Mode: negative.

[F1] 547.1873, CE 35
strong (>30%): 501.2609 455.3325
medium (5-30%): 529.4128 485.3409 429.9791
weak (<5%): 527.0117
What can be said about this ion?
Tentative composition C20H35O17-. This scan alone may not settle the call. Much of the strong signal is not assigned to this ion. Eluted at 25.1 min.

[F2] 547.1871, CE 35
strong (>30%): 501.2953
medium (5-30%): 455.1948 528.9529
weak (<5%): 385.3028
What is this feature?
Tentative composition C20H35O17-. This scan alone may not settle the call. Much of the strong signal is not assigned to this ion. Eluted at 25.2 min.

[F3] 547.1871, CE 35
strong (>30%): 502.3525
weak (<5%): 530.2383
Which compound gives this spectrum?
Tentative composition C20H35O17-. This scan alone may not settle the call. Much of the strong signal is not assigned to this ion. Eluted at 25.3 min.

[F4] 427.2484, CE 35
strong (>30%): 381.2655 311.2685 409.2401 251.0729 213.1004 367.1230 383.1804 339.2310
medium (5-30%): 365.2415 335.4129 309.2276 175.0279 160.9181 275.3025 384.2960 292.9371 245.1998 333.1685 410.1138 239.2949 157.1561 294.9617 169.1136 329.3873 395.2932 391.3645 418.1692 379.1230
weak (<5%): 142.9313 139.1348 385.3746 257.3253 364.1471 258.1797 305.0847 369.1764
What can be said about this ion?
Tentative composition C26H35O5-. Much of the strong signal is not assigned to this ion. Eluted at 25.4 min.

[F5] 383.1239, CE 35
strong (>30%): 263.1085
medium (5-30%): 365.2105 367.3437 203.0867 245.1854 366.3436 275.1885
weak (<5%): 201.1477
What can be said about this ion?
Ranked ion formulas (unconfirmed): C20H19N2O6- 0.20. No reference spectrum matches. Eluted at 25.4 min.

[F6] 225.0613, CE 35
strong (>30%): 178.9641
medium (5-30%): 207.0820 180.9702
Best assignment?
Tentative composition C7H13O8-. This ion alone may not settle the call. Much of the strong signal is not assigned to this ion. Eluted at 25.4 min.

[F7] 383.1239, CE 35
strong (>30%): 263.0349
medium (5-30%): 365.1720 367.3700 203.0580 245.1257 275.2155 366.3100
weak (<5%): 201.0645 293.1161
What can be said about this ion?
No formula scored well. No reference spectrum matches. Eluted at 25.4 min.

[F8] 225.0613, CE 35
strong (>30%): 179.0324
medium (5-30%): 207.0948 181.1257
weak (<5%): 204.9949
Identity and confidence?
Tentative composition C7H13O8-. This scan alone may not settle the call. Much of the strong signal is not assigned to this ion. Eluted at 25.4 min.

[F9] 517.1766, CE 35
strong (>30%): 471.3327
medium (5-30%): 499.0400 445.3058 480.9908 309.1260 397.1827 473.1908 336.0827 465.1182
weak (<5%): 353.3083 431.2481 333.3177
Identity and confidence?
Tentative composition C19H33O16-. This ion alone may not settle the call. Much of the strong signal is not assigned to this ion. The spectrum may be mixed. Eluted at 25.7 min.

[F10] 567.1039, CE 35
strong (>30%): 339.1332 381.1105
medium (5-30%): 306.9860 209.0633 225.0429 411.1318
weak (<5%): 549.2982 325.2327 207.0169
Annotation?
Ranked ion formulas (unconfirmed): C22H23N4O12S- 0.18. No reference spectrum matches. Eluted at 25.7 min.

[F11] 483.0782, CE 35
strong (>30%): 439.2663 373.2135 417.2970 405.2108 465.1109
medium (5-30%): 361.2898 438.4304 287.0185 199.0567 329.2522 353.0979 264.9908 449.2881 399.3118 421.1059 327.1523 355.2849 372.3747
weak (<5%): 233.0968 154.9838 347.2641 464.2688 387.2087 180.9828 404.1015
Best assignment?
Tentative composition C20H19O14-. Much of the strong signal is not assigned to this ion. Eluted at 25.8 min.

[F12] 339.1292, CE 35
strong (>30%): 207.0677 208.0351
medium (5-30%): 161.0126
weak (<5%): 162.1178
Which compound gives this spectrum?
Tentative composition C13H23O10-. This ion alone may not settle the call. Eluted at 26.0 min.

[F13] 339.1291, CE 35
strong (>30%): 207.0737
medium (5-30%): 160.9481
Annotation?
Tentative composition C13H23O10-. This ion alone may not settle the call. Eluted at 26.1 min.

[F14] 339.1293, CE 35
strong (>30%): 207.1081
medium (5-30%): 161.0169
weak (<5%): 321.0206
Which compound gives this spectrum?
Tentative composition C13H23O10-. This ion alone may not settle the call. Eluted at 26.1 min.

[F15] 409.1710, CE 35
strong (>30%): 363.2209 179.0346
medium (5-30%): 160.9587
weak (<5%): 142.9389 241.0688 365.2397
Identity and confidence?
Tentative composition C17H29O11-. This scan alone may not settle the call. Much of the strong signal is not assigned to this ion. Eluted at 26.4 min.

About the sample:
Listed for the study as a whole: Petroselinum crispum, blank sample
Acquired on: LTQ-FT (Thermo Fisher Scientific)
Sample: organism: Petroselinum crispum; cultivar: Paramount; treatment: cultivation shelf grown, 15N labeled; tissue: root
Project: LC-MS analysis of parsley
Repository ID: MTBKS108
